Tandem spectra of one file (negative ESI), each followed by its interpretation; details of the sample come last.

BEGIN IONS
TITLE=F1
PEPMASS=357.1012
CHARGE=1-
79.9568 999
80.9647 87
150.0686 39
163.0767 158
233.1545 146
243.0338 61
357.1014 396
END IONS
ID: [M-H]- of C16H22O7S; best candidate, uncertain: Cc1c(C)c2c(c(C)c1OS(=O)(=O)O)CCC(C)(CCC(=O)O)O2. Observed at 10.0 min. CE 40.
Assigned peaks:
  80.9647 HO3S-
  163.0767 C10H11O2-
  233.1545 C15H21O2-
  243.0338 C10H11O5S-
  357.1014 precursor
Chance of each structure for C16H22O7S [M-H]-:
  Cc1c(C)c2c(c(C)c1OS(=O)(=O)O)CCC(C)(CCC(=O)O)O2, p=68%
  Cc1c(C)c(OS(=O)(=O)O)c(C)c(CCC2(C)CCC(=O)O2)c1O, p=9%
  something else, p=23%

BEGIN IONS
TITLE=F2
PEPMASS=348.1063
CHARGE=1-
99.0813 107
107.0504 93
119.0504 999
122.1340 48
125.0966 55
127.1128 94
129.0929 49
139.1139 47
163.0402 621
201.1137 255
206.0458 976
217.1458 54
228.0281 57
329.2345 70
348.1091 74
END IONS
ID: Likely CC(C)(C)OC(=O)NC(Cc1ccc(O)cc1)C(=O)O or a close isomer (C14H19NO5, [M-H+HCOONa]-). This ion alone may not settle the call. Observed at 10.1 min. CE 40.
Assigned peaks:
  99.0813 C6H11O-
  107.0504 C7H7O-
  119.0504 C8H7O-
  125.0966 C8H13O-
  127.1128 C8H15O-
  129.0929 C7H13O2-
  163.0402 C9H7O3-
  201.1137 C10H17O4-
  206.0458 C10H8NO4-
  228.0281 C10H7NNaO4-
  348.1091 precursor

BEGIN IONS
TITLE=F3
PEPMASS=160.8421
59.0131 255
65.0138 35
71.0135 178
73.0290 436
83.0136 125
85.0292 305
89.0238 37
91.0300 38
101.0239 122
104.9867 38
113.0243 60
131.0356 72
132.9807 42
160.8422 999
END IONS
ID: No annotation. The spectrum may be mixed. Observed at 10.0 min. CE 40.

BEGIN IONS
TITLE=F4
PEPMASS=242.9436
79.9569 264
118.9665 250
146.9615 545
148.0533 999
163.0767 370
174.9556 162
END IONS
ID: Likely inorganic or metal-containing ion. This scan alone may not settle the call. The spectrum may be mixed. Observed at 10.0 min. CE 40.

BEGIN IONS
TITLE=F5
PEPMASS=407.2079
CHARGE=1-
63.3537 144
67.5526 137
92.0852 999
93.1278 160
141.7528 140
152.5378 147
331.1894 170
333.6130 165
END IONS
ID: The ion is C22H31O7-. This scan alone may not settle the call. Much of the strong signal is not assigned to this ion. Observed at 9.9 min. CE 40.

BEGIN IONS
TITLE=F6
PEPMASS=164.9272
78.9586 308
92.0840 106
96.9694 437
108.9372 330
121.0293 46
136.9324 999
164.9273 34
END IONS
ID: Likely inorganic or metal-containing ion. Observed at 9.9 min. CE 40.

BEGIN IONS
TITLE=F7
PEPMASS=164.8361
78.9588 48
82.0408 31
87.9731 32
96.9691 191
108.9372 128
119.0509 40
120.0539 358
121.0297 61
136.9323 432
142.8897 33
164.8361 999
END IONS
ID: Likely inorganic or metal-containing ion. This scan alone may not settle the call. The spectrum may be mixed. Observed at 10.0 min. CE 40.

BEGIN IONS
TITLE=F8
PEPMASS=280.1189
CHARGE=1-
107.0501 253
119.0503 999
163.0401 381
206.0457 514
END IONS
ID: Likely CC(C)(C)OC(=O)NC(Cc1ccc(O)cc1)C(=O)O or a close isomer (C14H19NO5, [M-H]-). Observed at 10.0 min. CE 40.
Assigned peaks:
  107.0501 C7H7O-
  119.0503 C8H7O-
  163.0401 C9H7O3-
  206.0457 C10H8NO4- (loss of C4H10O)
Chance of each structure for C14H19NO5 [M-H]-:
  CC(C)(C)OC(=O)NC(Cc1ccc(O)cc1)C(=O)O, p=38%
  CC(C)(C)OC(=O)NC(Cc1cccc(O)c1)C(=O)O, p=4%
  something else, p=58%

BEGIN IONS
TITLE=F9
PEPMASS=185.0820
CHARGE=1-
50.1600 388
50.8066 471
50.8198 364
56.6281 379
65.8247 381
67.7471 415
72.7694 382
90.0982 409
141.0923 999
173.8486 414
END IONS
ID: Likely formula C9H14O4 ([M-H]-, ion C9H13O4-). Much of the strong signal is not assigned to this ion. Observed at 9.9 min. CE 40.

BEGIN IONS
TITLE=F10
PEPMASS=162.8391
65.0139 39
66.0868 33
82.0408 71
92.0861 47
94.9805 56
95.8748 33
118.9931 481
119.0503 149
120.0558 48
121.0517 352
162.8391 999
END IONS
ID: No confident match or formula. The spectrum may be mixed. Observed at 10.0 min. CE 40.

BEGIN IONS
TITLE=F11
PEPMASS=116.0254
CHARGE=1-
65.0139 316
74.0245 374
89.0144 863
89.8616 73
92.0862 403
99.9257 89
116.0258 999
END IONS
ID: Likely formula C6H3N3 ([M-H]-, ion C6H2N3-). Observed at 10.0 min. CE 40.

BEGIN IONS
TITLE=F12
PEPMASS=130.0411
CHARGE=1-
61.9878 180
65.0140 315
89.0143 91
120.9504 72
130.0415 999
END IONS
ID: Best ion formula, uncertain: C7H4N3-. Observed at 10.0 min. CE 40.
Assigned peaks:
  65.0140 C3HN2- (loss of C4H3N)
  130.0415 precursor

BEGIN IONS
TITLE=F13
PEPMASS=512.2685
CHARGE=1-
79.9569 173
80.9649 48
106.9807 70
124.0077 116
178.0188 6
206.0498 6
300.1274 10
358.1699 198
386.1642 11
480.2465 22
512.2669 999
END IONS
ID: [M-H]- of C26H43NO7S; a weak lead is 7-oxo-taurodeoxycholate, CC(CCC(=O)NCCS(=O)(=O)O)C1CCC2C3C(=O)CC4CC(O)CCC4(C)C3CC(O)C12C or something close to it. Observed at 9.9 min. CE 40.
Assigned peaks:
  80.9649 HO3S-
  106.9807 C2H3O3S-
  124.0077 C2H6NO3S-
  300.1274 C14H22NO4S-
  358.1699 C17H28NO5S-
  386.1642 C18H28NO6S-
  512.2669 precursor
Chance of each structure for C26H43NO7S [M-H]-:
  7-oxo-taurodeoxycholate, CC(CCC(=O)NCCS(=O)(=O)O)C1CCC2C3C(=O)CC4CC(O)CCC4(C)C3CC(O)C12C, p=18%
  CC(C=CC(=O)NCCS(=O)(=O)O)C1CCC2C3C(O)C(O)C4CC(O)CCC4(C)C3CCC12C, p=11%
  CC(CCC(=O)NCCS(=O)(=O)O)C1CCC23C4C(CC(O)C12C)C1(C)CCC(O)CC1CC43O, p=4%
  something else, p=67%

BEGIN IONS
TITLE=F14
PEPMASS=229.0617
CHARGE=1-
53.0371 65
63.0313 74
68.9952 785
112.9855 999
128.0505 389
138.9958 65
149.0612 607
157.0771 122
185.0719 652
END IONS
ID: Best ion formula, uncertain: C12H9N2O3-. Much of the strong signal is not assigned to this ion. Observed at 9.9 min. CE 40.

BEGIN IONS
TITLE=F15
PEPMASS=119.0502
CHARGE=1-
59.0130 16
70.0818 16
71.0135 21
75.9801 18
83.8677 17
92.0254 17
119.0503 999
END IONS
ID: Best ion formula, uncertain: C8H7O-. Observed at 10.0 min. CE 40.

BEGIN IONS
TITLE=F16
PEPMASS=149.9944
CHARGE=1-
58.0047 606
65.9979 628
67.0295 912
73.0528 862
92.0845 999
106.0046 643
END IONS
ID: Likely inorganic or metal-containing ion. This scan alone may not settle the call. The spectrum may be mixed. Observed at 9.9 min. CE 40.

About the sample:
Organism: Canis lupus familiaris
Acquired on: Thermo Q Exactive Orbitrap
Study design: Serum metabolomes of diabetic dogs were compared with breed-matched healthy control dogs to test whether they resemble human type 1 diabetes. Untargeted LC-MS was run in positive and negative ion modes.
Material: serum
Sample: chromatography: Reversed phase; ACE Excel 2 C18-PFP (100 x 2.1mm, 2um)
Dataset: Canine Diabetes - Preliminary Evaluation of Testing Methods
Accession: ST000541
